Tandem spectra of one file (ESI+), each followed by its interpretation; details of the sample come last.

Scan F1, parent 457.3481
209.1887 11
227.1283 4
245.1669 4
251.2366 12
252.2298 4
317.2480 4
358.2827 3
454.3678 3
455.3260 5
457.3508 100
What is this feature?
Unknown. Eluted at 9.2 min.

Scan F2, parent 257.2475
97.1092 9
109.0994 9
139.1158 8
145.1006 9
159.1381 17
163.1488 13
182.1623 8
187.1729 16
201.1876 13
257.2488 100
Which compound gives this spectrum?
Composition C16H33O2+; not identified further. Eluted at 9.6 min.

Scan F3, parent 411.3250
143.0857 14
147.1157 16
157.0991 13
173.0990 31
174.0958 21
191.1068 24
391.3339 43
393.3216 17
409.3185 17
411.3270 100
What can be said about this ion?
Ion formula probably C28H43O2+. Much of the strong signal is not assigned to this ion. Eluted at 9.7 min.

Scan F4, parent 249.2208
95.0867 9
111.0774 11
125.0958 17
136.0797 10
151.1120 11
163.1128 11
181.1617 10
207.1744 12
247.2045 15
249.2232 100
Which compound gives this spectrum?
Composition C17H29O+; not identified further. Eluted at 9.0 min.

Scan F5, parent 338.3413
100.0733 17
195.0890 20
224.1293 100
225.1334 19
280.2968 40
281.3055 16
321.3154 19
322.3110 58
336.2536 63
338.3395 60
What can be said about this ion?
Ion formula probably C22H44NO+. Eluted at 9.1 min.

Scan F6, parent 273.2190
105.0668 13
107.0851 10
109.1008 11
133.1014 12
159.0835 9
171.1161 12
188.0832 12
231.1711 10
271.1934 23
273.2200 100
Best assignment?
Ion formula probably C17H30NaO+. Another ion of the same compound would help confirm this. Eluted at 9.2 min.

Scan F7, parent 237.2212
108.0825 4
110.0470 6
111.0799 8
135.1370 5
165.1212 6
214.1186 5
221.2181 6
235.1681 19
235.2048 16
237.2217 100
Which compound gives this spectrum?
Ion formula probably C16H29O+. Eluted at 9.5 min.

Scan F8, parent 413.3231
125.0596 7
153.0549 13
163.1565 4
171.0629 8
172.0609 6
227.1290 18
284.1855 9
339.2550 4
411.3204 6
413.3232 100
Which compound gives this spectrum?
Fragments with one fitting formula: 163.1565 C6H19N4O+. Eluted at 9.2 min.

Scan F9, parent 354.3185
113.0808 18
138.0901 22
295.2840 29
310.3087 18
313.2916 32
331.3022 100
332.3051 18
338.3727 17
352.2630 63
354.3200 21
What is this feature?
No annotation. Eluted at 9.8 min.

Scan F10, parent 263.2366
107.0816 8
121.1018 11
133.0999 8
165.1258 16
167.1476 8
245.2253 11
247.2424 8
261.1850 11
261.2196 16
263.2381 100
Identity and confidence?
Composition C18H31O+; not identified further. Eluted at 9.2 min.

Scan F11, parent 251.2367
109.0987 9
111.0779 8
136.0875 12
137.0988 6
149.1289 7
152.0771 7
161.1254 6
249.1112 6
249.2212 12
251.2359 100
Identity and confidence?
Ion formula probably C17H31O+. Eluted at 9.7 min.

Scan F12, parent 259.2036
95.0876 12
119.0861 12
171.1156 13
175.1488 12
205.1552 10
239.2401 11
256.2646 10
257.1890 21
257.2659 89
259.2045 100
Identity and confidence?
No confident match or formula. Eluted at 9.0 min.

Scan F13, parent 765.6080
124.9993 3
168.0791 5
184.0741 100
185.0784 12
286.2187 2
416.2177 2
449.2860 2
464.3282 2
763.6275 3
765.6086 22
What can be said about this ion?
Tentatively the lipid PC 33:0 (C41H82NO8P, [M+NH4]+). Confidence 0.66. Eluted at 9.0 min.
Peaks:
- 765.6086 C41H86N2O8P+ (precursor)
- 184.0741 C5H15NO4P+
- 168.0791 C5H15NO3P+

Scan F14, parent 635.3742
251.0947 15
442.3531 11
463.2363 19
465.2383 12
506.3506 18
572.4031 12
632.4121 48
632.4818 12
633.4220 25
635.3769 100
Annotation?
Ion formula probably C33H56NaO10+. A better scan would help confirm this. Much of the strong signal is not assigned to this ion. Eluted at 9.6 min.

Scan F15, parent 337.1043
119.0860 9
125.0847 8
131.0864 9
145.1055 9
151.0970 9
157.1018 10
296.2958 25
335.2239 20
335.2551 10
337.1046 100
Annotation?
Fragments with one fitting formula: 157.1018 C12H13+, 131.0864 C10H11+, 119.0860 C9H11+. Eluted at 9.4 min.

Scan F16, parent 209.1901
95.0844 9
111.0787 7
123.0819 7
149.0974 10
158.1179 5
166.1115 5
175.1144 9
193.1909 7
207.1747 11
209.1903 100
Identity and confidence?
Ion formula probably C14H25O+. Eluted at 8.6 min.

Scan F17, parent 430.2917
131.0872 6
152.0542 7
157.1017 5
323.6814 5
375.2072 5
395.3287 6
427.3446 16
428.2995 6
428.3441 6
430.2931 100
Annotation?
Ion formula probably C24H41NNaO4+. Another ion of the same compound would help confirm this. Eluted at 9.5 min.

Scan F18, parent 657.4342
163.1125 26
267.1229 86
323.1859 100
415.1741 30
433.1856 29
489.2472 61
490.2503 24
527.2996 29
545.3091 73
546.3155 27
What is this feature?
[M+H]+ of C39H60O8; best candidate, uncertain: CC(C)(C)c1cc(CCC(=O)OCC(CO)(CO)COC(=O)CCc2cc(C(C)(C)C)c(O)c(C(C)(C)C)c2)cc(C(C)(C)C)c1O. Confidence 0.58. Eluted at 9.1 min.
Peaks:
- 545.3091 C31H45O8+ (loss of C8H16)
- 527.2996 C31H43O7+ (loss of C8H18O)
- 489.2472 C27H37O8+ (loss of C12H24)
- 433.1856 C23H29O8+
- 415.1741 C23H27O7+
- 323.1859 C18H27O5+
- 267.1229 C14H19O5+
- 163.1125 C11H15O+
Possible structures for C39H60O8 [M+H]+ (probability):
- CC(C)(C)c1cc(CCC(=O)OCC(CO)(CO)COC(=O)CCc2cc(C(C)(C)C)c(O)c(C(C)(C)C)c2)cc(C(C)(C)C)c1O (0.58)
- CC(C)(C)c1cc(CCC(=O)OCC(C)(COC(=O)CCc2cc(C(C)(C)C)c(O)c(C(C)(C)C)c2)C(O)O)cc(C(C)(C)C)c1O (0.04)
- not listed (0.38)

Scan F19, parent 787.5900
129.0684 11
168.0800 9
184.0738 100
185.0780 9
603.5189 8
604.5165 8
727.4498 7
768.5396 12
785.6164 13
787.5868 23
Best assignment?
Ion formula probably C43H84N2O8P+. Eluted at 9.7 min.
Peaks:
- 184.0738 C5H15NO4P+

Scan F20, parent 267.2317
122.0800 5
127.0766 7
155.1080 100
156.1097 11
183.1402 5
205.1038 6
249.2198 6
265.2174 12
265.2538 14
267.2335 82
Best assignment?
Ion C17H31O2+, likely [M+H]+ of C17H30O2; structure open. Confidence 0.79. Eluted at 9.2 min.
Peaks:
- 267.2335 C17H31O2+ (precursor)
- 249.2198 C17H29O+ (loss of H2O)
- 155.1080 C9H15O2+ (loss of C8H16)
- 127.0766 C7H11O2+ (loss of C10H20)
Possible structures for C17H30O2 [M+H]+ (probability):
- Hydroprene, CCOC(=O)C=C(C)C=CCC(C)CCCC(C)C (0.24)
- Capensifuranone, CCCC(C)CC(C)CC(C)C1OC(=O)C(C)=C1C (0.10)
- 2-ethylhexyl 6-methylbicyclo[4.1.0]heptane-3-carboxylate, CCCCC(CC)COC(=O)C1CCC2(C)CC2C1 (0.08)
- not listed (0.58)

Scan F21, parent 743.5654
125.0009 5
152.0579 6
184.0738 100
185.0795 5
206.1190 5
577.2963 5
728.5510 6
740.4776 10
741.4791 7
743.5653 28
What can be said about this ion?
Likely the lipid SM 36:3;O3 (C41H79N2O7P, [M+H]+). A better scan would help confirm this. Confidence 0.70. Eluted at 9.7 min.
Peaks:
- 743.5653 C41H80N2O7P+ (precursor)
- 206.1190 C12H16NO2+
- 184.0738 C5H15NO4P+
- 125.0009 C2H6O4P+

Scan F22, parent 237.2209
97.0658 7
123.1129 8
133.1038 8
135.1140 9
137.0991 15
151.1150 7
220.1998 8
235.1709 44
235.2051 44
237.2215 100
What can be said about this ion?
Ion formula probably C16H29O+. Eluted at 8.7 min.

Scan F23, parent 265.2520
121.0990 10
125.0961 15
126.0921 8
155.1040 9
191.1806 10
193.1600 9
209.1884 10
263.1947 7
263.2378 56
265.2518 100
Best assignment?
Ion C18H33O+, likely [M+H]+ of C18H32O; structure open. Eluted at 9.5 min.

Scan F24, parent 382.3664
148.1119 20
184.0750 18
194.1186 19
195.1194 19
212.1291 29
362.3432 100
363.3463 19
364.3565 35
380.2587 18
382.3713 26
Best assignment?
Ion formula probably C24H48NO2+. Eluted at 8.6 min.

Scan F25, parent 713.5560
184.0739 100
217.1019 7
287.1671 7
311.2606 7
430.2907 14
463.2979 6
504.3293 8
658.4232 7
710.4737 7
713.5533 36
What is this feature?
Ion formula probably C40H78N2O6P+. Confidence 0.58. Eluted at 9.6 min.
Peaks:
- 713.5533 C40H78N2O6P+ (precursor)
- 463.2979 C22H44N2O6P+
- 217.1019 C17H13+
- 184.0739 C5H15NO4P+

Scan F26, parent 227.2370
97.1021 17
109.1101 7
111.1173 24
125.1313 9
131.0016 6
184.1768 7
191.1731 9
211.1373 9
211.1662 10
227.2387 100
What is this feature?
Ion C15H31O+, likely [M+H]+ of C15H30O; structure open. Eluted at 9.7 min.

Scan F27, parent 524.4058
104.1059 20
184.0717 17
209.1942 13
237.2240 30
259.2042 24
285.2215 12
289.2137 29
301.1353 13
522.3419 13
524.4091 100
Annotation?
Ion C27H59NO6P+, likely [M+H]+ of C27H58NO6P; structure open. Eluted at 9.0 min.

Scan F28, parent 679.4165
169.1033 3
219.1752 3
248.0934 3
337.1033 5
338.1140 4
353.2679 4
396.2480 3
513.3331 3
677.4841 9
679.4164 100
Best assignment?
Composition C39H60NaO8+; not identified further. Another ion of the same compound would help confirm this. Eluted at 9.1 min.

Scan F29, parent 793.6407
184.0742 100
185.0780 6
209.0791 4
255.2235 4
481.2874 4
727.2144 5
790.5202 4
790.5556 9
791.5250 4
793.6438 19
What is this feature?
Ion formula probably C43H90N2O8P+. Confidence 0.75. Eluted at 9.1 min.
Peaks:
- 793.6438 C43H90N2O8P+ (precursor)
- 184.0742 C5H15NO4P+

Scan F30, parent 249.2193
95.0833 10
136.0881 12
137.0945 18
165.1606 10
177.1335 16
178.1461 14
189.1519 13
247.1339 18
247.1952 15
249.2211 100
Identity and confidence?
Ion formula probably C15H30NaO+. Another ion of the same compound would help confirm this. Eluted at 9.7 min.

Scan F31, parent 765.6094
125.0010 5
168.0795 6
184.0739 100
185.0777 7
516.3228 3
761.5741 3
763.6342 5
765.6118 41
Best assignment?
Tentatively the lipid PC 33:0 (C41H82NO8P, [M+NH4]+). Confidence 0.68. Eluted at 9.5 min.
Peaks:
- 765.6118 C41H86N2O8P+ (precursor)
- 184.0739 C5H15NO4P+
- 168.0795 C5H15NO3P+
- 125.0010 C2H6O4P+

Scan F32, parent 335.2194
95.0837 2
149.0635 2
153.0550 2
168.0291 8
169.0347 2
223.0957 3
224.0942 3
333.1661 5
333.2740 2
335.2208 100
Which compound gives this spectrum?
Ion formula probably C18H32NaO4+. Another ion of the same compound would help confirm this. Eluted at 9.3 min.

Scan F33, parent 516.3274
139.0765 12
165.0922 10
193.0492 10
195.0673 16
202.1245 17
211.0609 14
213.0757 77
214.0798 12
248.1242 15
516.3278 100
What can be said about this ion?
Ion C28H47NNaO6+, likely [M+Na]+ of C28H47NO6; structure open. A better scan would help confirm this. Confidence 0.81. Eluted at 9.5 min.
Peaks:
- 516.3278 C28H47NNaO6+ (precursor)
- 248.1242 C12H19NNaO3+
- 213.0757 C10H13O5+
- 211.0609 C10H11O5+
- 202.1245 C13H16NO+
- 193.0492 C10H9O4+
- 165.0922 C10H13O2+
- 139.0765 C8H11O2+

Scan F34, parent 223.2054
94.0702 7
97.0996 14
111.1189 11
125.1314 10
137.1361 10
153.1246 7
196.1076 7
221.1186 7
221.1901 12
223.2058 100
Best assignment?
Ion formula probably C15H27O+. Eluted at 9.3 min.

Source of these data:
Species: Tunicata
Mass spectrometer: Bruker Maxis qTOF
Preparation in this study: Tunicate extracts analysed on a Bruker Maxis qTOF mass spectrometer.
Material: tunicate extract
Setting: South Africa marine collection
Method: Bruker Maxis qTOF
Data set: South African Tunicate Collection
Tags: Tunicates
MassIVE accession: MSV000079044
